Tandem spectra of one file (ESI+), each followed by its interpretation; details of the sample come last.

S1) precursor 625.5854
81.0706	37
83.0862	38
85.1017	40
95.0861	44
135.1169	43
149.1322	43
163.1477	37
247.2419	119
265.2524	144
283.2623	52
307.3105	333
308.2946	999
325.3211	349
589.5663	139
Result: Ion formula C38H77N2O4+; adduct and structure open. Retention time: 19.6 min.

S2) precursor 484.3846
83.0862	70	C6H11+
85.1018	420	C6H13+
87.0447	48	C4H7O2+
89.0603	999	C4H9O2+
99.1173	55	C7H15+
117.0913	44	C6H13O2+
133.0859	657	C6H13O3+
141.1639	73	C10H21+
177.1120	207	C8H17O4+
185.1899	22
229.2164	20
327.2017	43	C14H31O8+ loss of C10H23N
Result: Tentatively CCCCCCCCCCOCCOCCOCCOCCOCCOCCOCCO or a related isomer (C24H50O8, [M+NH4]+). Retention time: 19.6 min.
Chance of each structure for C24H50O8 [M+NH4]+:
CCCCCCCCCCOCCOCCOCCOCCOCCOCCOCCO, p=0.53
not listed, p=0.47

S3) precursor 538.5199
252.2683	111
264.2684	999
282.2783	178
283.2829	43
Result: Ion formula C34H68NO3+; adduct and structure open. Retention time: 19.6 min.

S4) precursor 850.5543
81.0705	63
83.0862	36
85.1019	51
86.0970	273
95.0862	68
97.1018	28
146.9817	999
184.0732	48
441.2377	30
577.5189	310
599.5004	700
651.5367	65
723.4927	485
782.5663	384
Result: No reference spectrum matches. Formula: undetermined. Low-mass fragments fit 95.0862 C7H11+, 86.0970 C5H12N+, 85.1019 C6H13+, 81.0705 C6H9+. Retention time: 19.6 min.

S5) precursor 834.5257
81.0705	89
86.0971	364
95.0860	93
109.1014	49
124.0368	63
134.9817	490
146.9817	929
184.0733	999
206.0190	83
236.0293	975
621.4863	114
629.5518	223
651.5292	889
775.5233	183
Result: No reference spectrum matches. Formula: undetermined. Low-mass fragments fit 95.0860 C7H11+, 86.0971 C5H12N+, 81.0705 C6H9+. Retention time: 19.6 min.

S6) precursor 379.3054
83.0863	123	C6H11+
85.1018	403	C6H13+
89.0604	999	C4H9O2+
99.1173	33
133.0859	467	C6H13O3+
151.0963	35
161.0401	29
173.1690	31
Result: Tentatively 2-[2-[2-[2-(2-decoxyethoxy)ethoxy]ethoxy]ethoxy]ethanol, CCCCCCCCCCOCCOCCOCCOCCOCCO or a related isomer (C20H42O6, [M+H]+). Retention time: 19.7 min.
Chance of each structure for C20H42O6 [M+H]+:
2-[2-[2-[2-(2-decoxyethoxy)ethoxy]ethoxy]ethoxy]ethanol, CCCCCCCCCCOCCOCCOCCOCCOCCO, p=0.37
CCCCCCC(C)CCOCCOCCOCCOCCOCCO, p=0.06
not listed, p=0.57

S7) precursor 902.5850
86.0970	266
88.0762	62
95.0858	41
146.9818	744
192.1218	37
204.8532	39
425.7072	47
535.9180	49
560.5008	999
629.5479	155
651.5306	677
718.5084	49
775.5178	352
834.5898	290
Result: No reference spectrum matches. Formula: undetermined. Low-mass fragments fit 88.0762 C4H10NO+, 86.0970 C5H12N+. Often a marker: 86.0970 (leucine or isoleucine immonium); isomers are possible. Retention time: 19.7 min.

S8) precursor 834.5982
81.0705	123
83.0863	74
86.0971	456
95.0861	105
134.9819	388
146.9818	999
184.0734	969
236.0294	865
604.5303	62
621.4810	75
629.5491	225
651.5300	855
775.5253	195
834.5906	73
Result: Ion formula C48H85NO8P+; adduct and structure open. Retention time: 19.7 min.

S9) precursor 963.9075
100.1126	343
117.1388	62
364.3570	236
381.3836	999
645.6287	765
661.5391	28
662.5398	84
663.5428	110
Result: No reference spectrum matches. Formula: undetermined. Low-mass fragments fit 117.1388 C6H17N2+, 100.1126 C6H14N+. Retention time: 19.7 min.

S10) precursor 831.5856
81.0706	177	C6H9+
83.0863	83	C6H11+
93.0705	62	C7H9+
95.0861	191	C7H11+
97.1018	49	C7H13+
102.0555	317	C4H8NO2+
107.0857	38
109.1016	102	C8H13+
121.1015	70	C9H13+
123.1175	59	C9H15+
135.1167	65	C10H15+
263.2375	45	C18H31O+
265.2525	48
601.5189	999	C34H69N2O6+
Result: Tentatively the lipid PS 38:3 (C44H80NO10P, [M+NH4]+). Retention time: 19.7 min.

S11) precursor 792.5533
79.0549	146	C6H7+
81.0706	176	C6H9+
83.0862	90	C6H11+
85.1020	100	C6H13+
91.0549	213	C7H7+
93.0705	159	C7H9+
95.0862	214	C7H11+
105.0704	101	C8H9+
109.1017	133	C8H13+
117.0702	94	C9H9+
119.0857	140	C9H11+
131.0858	109	C10H11+
341.3047	93
651.5340	999
Result: Ion formula C45H79NO8P+; adduct and structure open. Class: Glycerophospholipids. Retention time: 19.7 min.

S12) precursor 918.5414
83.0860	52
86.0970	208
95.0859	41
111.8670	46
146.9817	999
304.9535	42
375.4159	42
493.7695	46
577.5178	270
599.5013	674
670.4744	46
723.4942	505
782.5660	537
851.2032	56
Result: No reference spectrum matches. Formula: undetermined. Low-mass fragments fit 86.0970 C5H12N+, 83.0860 C6H11+. Retention time: 19.8 min.

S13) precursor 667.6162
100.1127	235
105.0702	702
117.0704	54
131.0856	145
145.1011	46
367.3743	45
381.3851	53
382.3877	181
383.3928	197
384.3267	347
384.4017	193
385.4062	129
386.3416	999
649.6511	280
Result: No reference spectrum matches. Formula: undetermined. Low-mass fragments fit 131.0856 C10H11+, 117.0704 C9H9+, 105.0702 C8H9+, 100.1127 C6H14N+. Retention time: 19.8 min.

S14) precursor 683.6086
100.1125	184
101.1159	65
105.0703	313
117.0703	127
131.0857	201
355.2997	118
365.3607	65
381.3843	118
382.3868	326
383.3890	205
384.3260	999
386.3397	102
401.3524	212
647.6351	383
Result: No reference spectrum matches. Formula: undetermined. Neutral losses: HCl to 647.6351. Low-mass fragments fit 131.0857 C10H11+, 117.0703 C9H9+, 105.0703 C8H9+, 100.1125 C6H14N+. Retention time: 19.8 min.

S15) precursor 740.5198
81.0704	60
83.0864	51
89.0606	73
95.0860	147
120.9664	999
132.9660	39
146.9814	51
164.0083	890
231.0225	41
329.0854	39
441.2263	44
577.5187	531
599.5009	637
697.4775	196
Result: Ion formula C39H76NNaO8P+; adduct and structure open. Retention time: 19.8 min.

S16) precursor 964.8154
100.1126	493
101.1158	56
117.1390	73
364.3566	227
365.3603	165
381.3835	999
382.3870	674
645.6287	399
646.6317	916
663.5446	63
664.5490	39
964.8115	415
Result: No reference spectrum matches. Formula: undetermined. Low-mass fragments fit 117.1390 C6H17N2+, 100.1126 C6H14N+. Retention time: 19.8 min.

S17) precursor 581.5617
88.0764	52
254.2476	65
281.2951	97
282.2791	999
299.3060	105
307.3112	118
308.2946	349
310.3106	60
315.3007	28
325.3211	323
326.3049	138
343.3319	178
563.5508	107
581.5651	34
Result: Likely formula C36H72N2O3 ([M+H]+, ion C36H73N2O3+). Retention time: 19.8 min.

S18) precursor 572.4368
83.0860	51	C6H11+
85.1019	410	C6H13+
87.0448	53	C4H7O2+
89.0604	999	C4H9O2+
92.1050	58
117.0909	44	C6H13O2+
133.0860	692	C6H13O3+
141.1639	29
177.1120	106	C8H17O4+
185.7877	32
225.0125	32
328.0851	34
415.2574	35
523.5473	32
Result: Tentatively CCCCCCCCCCOCCOCCOCCOCCOCCOCCOCCOCCOCCO or a related isomer (C28H58O10, [M+NH4]+). Retention time: 19.8 min.
Chance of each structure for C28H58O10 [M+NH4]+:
CCCCCCCCCCOCCOCCOCCOCCOCCOCCOCCOCCOCCO, p=0.32
CC(C)CCCCCCCOCCOCCOCCOCCOCCOCCOCCOCCOCCO, p=0.04
not listed, p=0.64

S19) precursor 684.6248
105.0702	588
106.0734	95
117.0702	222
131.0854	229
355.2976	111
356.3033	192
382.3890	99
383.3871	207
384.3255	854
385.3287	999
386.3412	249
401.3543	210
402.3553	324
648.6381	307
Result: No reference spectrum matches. Formula: undetermined. Low-mass fragments fit 117.0702 C9H9+, 105.0702 C8H9+. Retention time: 19.8 min.

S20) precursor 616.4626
83.0859	44	C6H11+
85.1019	558	C6H13+
87.0448	63	C4H7O2+
89.0603	999	C4H9O2+
99.1173	57	C7H15+
127.9915	47
133.0860	592	C6H13O3+
177.1126	235	C8H17O4+
206.8236	49
Result: Tentatively CCCCCCCCCCOCCOCCOCCOCCOCCOCCOCCOCCOCCOCCO or a related isomer (C30H62O11, [M+NH4]+). Retention time: 19.9 min.
Chance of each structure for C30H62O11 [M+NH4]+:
CCCCCCCCCCOCCOCCOCCOCCOCCOCCOCCOCCOCCOCCO, p=0.37
not listed, p=0.63

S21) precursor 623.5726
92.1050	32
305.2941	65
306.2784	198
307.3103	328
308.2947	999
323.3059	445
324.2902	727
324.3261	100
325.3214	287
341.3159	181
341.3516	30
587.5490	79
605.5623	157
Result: Likely formula C38H74N2O4 ([M+H]+, ion C38H75N2O4+). Retention time: 19.9 min.

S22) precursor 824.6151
86.0971	288	C5H12N+
95.0860	41	C7H11+
124.9998	43	C2H6O4P+
134.9816	38
146.9816	720
162.9554	29
184.0733	999	C5H15NO4P+
198.0889	110	C6H17NO4P+
236.0286	175
441.2332	37
551.5048	240	C35H67O4+
573.4849	420
697.4763	295
756.5490	282	C46H77O6P+•
Result: Best ion formula, uncertain: C47H87NO8P+. Retention time: 19.9 min.

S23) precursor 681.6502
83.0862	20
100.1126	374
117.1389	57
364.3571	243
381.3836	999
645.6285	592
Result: Ion formula C42H85N2O4+; adduct and structure open. Retention time: 19.9 min.

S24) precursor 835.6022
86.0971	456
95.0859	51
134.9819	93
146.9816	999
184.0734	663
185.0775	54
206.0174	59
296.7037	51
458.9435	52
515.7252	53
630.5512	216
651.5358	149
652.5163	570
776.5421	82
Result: Likely the lipid PC 38:3 (C46H86NO8P, [M+Na]+). What was isolated is the M+1 isotope of that ion. Retention time: 20.0 min.

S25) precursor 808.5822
81.0706	58	C6H9+
83.0863	50	C6H11+
86.0970	296	C5H12N+
95.0860	68	C7H11+
97.1018	34
109.1014	42	C8H13+
134.9815	58	CH5NaO4P+
146.9817	999	C2H5NaO4P+
206.0187	113	C4H10NNaO5P+
467.2532	42
603.5341	238	C37H72NaO4+
625.5159	687
749.5110	166	C41H75NaO8P+ loss of C3H9N
808.5813	86	precursor
Result: Likely formula C44H84NO8P ([M+Na]+, ion C44H84NNaO8P+). Class: Glycerophospholipids. Retention time: 20.0 min.

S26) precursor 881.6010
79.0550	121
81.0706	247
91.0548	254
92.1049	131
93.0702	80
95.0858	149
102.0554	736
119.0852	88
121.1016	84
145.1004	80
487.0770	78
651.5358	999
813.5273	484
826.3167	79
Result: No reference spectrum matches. Formula: undetermined. Low-mass fragments fit 121.1016 C9H13+, 102.0554 C4H8NO2+, 95.0858 C7H11+, 93.0702 C7H9+, 91.0548 C7H7+, 81.0706 C6H9+, 79.0550 C6H7+. Often a marker: 91.0548 (benzyl or tropylium); isomers are possible. Retention time: 20.0 min.

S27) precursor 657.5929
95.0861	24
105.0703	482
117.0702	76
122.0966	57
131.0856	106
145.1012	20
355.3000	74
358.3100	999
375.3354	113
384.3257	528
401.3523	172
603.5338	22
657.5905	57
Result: Best ion formula, uncertain: C42H77N2O3+. Retention time: 20.0 min.

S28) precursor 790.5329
86.0971	117	C5H12N+
95.0859	33
120.9664	150
124.9999	47
164.0082	160	C2H8NNaO4P+
184.0733	999
185.0770	241
186.0778	152
341.3039	38
577.5171	54	C35H70NaO4+
627.5336	51	C39H72NaO4+ loss of C4H6NO4P
649.5159	330
747.4861	36
790.5231	41
Result: Best ion formula, uncertain: C43H78NNaO8P+. Retention time: 20.0 min.

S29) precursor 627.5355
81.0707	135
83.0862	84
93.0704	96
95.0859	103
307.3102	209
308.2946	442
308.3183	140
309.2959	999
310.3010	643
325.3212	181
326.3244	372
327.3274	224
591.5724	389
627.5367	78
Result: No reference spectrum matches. Formula: undetermined. Low-mass fragments fit 95.0859 C7H11+, 93.0704 C7H9+, 83.0862 C6H11+, 81.0707 C6H9+. Retention time: 20.0 min.

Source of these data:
Sample origin: Homo sapiens
Acquired on: Exactive (Thermo Scientific)
Preparation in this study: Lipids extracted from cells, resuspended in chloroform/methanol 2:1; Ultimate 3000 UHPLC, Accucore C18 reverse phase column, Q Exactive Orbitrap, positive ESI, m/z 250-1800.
Sample metadata: material: hepatoma cells; strain: HepG2; treatment: untreated control; extract: chloroform/methanol
Study: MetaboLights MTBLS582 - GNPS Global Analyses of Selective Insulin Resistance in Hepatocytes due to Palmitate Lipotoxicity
